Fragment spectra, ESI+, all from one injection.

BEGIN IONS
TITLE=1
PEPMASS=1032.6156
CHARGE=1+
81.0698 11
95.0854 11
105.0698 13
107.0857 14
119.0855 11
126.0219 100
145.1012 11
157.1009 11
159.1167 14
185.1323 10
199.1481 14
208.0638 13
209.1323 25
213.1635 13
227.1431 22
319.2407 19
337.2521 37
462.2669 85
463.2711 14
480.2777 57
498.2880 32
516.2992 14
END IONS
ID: By mass alone: 159.1167 C12H15+, 157.1009 C12H13+, 145.1012 C11H13+, 119.0855 C9H11+, 107.0857 C8H11+, 105.0698 C8H9+, 95.0854 C7H11+, 81.0698 C6H9+. Retention time: 327 s.

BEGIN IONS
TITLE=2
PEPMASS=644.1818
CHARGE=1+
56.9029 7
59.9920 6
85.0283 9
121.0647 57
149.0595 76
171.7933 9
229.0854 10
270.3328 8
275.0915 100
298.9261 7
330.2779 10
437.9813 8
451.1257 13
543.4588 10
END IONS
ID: Tentative composition C27H34NO17+. Retention time: 260 s.
Annotated peaks: 85.0283 = C4H5O2+ | 121.0647 = C8H9O+ | 149.0595 = C9H9O2+ | 229.0854 = C14H13O3+ | 275.0915 = C15H15O5+ | 451.1257 = C24H21NO8+•

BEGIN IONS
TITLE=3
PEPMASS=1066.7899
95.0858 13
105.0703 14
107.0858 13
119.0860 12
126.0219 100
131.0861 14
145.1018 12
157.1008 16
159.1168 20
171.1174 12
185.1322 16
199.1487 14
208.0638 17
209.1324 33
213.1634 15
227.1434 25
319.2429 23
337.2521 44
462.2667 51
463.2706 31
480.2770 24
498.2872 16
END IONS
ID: By mass alone: 159.1168 C12H15+, 157.1008 C12H13+, 107.0858 C8H11+, 105.0703 C8H9+, 95.0858 C7H11+. Retention time: 341 s.

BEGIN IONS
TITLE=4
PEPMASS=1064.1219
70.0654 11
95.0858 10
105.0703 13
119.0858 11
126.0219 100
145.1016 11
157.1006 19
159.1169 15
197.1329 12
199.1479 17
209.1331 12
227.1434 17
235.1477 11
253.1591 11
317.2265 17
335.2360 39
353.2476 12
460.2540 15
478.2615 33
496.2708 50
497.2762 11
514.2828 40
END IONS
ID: By mass alone: 159.1169 C12H15+, 157.1006 C12H13+, 119.0858 C9H11+, 105.0703 C8H9+, 95.0858 C7H11+, 70.0654 C4H8N+. Retention time: 314 s.

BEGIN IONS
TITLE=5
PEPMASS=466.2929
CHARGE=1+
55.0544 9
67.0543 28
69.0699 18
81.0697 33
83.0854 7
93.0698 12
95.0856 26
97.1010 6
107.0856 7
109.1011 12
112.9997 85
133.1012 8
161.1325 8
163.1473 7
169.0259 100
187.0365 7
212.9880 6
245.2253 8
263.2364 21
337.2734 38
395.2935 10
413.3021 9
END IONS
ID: [M+NH4]+ of C22H41O7P; a weak lead is CCCCCC=CCC=CCCCCCCCC(=O)OCC(O)COP(=O)(O)OC or something close to it. Retention time: 358 s.
Annotated peaks: 55.0544 = C4H7+ | 67.0543 = C5H7+ | 69.0699 = C5H9+ | 81.0697 = C6H9+ | 83.0854 = C6H11+ | 93.0698 = C7H9+ | 95.0856 = C7H11+ | 97.1010 = C7H13+ | 107.0856 = C8H11+ | 109.1011 = C8H13+ | 112.9997 = CH6O4P+ | 133.1012 = C10H13+ | 161.1325 = C12H17+ | 163.1473 = C12H19+ | 169.0259 = C4H10O5P+ | 187.0365 = C4H12O6P+ | 245.2253 = C18H29+ | 263.2364 = C18H31O+ | 337.2734 = C21H37O3+
Candidates for C22H41O7P [M+NH4]+, with the chance of each: 0.59 CCCCCC=CCC=CCCCCCCCC(=O)OCC(O)COP(=O)(O)OC | 0.41 something else

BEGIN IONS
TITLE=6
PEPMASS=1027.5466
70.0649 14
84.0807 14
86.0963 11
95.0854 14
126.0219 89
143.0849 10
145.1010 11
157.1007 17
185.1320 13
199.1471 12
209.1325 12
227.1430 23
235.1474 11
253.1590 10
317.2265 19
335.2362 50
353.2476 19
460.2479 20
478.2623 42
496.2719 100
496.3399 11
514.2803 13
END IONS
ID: By mass alone: 157.1007 C12H13+, 145.1010 C11H13+, 95.0854 C7H11+, 86.0963 C5H12N+, 84.0807 C5H10N+, 70.0649 C4H8N+. Retention time: 311 s.

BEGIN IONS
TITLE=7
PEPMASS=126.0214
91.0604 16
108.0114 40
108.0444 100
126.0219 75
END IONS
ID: Tentative composition C2H8NO3S+. This scan alone may not settle the call. Retention time: 305 s.

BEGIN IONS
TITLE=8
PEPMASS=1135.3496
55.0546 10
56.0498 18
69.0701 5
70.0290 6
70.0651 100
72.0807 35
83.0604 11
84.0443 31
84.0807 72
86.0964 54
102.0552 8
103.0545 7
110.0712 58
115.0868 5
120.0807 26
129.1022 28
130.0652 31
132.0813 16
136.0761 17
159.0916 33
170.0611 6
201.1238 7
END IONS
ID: By mass alone: 159.0916 C10H11N2+, 130.0652 C9H8N+, 129.1022 C6H13N2O+, 120.0807 C8H10N+, 110.0712 C5H8N3+, 103.0545 C8H7+, 102.0552 C4H8NO2+, 86.0964 C5H12N+, 84.0807 C5H10N+, 84.0443 C4H6NO+, 83.0604 C4H7N2+, 72.0807 C4H10N+, 70.0651 C4H8N+, 70.0290 C3H4NO+, 69.0701 C5H9+, 56.0498 C3H6N+, 55.0546 C4H7+. Often a marker: 159.0916 (tryptophan immonium), 130.0652 (indole methylene), 120.0807 (phenylalanine immonium); isomers are possible. Retention time: 293 s.

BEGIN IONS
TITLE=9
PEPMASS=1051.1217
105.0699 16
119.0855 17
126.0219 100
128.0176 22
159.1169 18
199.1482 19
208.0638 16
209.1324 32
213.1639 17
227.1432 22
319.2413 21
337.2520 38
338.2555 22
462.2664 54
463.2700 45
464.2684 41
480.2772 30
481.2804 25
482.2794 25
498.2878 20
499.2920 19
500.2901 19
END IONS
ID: By mass alone: 159.1169 C12H15+, 119.0855 C9H11+, 105.0699 C8H9+. Retention time: 337 s.

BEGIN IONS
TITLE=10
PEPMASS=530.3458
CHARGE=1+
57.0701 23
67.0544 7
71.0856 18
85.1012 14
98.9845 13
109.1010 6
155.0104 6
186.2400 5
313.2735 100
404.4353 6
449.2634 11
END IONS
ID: Likely the lipid LPG 18:0 (C24H49O9P, [M+NH4]+). Retention time: 429 s.
Annotated peaks: 57.0701 = C4H9+ | 67.0544 = C5H7+ | 71.0856 = C5H11+ | 85.1012 = C6H13+ | 98.9845 = H4O4P+ | 109.1010 = C8H13+ | 155.0104 = C3H8O5P+ | 313.2735 = C19H37O3+

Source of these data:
Sample origin: Mus musculus
Mass spectrometer: Q Exactive
Run details: genotype: wild type; material: gallbladder; extract: 70% methanol
Project: BAAT knockout mouse metabolome
